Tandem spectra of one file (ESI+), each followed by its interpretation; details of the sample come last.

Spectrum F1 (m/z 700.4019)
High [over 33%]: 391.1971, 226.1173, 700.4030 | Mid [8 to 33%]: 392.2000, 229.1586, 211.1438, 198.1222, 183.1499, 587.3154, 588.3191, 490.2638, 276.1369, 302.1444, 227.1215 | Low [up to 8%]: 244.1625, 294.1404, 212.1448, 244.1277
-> Not annotated. It comes off at 242 s.

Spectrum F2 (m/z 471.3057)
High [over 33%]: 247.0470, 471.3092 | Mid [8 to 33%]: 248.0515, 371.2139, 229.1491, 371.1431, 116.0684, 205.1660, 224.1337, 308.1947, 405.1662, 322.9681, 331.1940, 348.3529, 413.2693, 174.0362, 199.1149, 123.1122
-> No confident match or formula. It comes off at 295 s.

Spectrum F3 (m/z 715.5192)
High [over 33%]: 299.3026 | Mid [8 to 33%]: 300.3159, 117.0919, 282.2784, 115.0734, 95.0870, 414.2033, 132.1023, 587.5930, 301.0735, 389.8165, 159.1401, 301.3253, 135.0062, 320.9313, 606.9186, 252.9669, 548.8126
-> Small ions: 132.1023 C6H14NO2+, 117.0919 C6H13O2+. It comes off at 373 s.

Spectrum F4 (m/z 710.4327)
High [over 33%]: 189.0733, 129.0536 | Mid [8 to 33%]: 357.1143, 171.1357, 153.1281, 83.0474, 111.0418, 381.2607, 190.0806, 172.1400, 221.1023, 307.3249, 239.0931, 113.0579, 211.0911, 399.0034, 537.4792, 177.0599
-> Ion formula probably C34H64NO14+. Another ion of the same compound would help confirm this. It comes off at 443 s.

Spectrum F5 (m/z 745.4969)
High [over 33%]: 195.0025 [C3H9NaO6P+] | Mid [8 to 33%]: 685.4283, 551.5056 [C35H67O4+], 229.1313, 686.4403, 537.4800, 176.0671, 632.3621, 517.3926, 177.1285, 553.5032, 686.5663, 745.4957 [C38H75NaO10P+ (precursor)], 196.0076, 407.9155, 340.2487, 552.5222, 402.7485
-> Ion formula probably C38H75NaO10P+. It comes off at 560 s.

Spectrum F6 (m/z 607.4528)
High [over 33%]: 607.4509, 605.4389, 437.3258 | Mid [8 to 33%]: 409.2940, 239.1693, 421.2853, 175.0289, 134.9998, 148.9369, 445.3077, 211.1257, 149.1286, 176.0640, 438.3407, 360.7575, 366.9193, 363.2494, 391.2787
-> Not annotated. It comes off at 657 s.

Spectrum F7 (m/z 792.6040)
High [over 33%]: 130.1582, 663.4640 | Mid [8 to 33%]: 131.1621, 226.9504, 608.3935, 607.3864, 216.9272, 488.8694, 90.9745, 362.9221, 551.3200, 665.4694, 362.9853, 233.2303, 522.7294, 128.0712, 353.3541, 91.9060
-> Small ions: 130.1582 C8H20N+, 128.0712 C6H10NO2+. It comes off at 789 s.

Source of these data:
Sample origin: Pseudomonas aeruginosa
Mass spectrometer: maXis
Preparation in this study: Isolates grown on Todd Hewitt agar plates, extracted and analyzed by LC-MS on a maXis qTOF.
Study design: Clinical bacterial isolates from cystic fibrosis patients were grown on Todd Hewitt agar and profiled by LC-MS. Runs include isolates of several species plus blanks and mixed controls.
Medium: Todd Hewitt agar
Material: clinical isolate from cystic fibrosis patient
Study: CF Strains Todd Hewitt Agar
